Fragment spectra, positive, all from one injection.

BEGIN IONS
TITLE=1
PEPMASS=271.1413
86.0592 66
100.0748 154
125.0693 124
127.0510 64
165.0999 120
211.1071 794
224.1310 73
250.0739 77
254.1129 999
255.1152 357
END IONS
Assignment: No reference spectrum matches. No formula scored well. By mass alone: 86.0592 C4H8NO+. Eluted at 0.8 min.

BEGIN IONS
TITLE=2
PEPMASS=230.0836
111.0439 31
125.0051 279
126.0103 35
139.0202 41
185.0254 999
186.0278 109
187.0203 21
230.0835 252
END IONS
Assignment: Best ion formula, uncertain: C10H16NO3S+. Eluted at 1.7 min.
Assigned peaks: 125.0051 C6H5OS+; 139.0202 C7H7OS+; 185.0254 C8H9O3S+; 230.0835 precursor

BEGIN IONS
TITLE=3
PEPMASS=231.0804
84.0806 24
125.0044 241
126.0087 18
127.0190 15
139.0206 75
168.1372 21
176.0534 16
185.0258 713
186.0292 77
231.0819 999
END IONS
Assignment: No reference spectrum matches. Candidate ion formulas, none certain: C9H15N2O3S+ (67% of fragment height). Eluted at 1.9 min.

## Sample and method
Sample origin: Homo sapiens
MS platform: maXis impact HD
Extract: 90% ethanol-water
Method: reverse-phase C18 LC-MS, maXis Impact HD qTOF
Material: stool (fecal swab)
Dataset: American Gut Phase 1 - Metabolomics
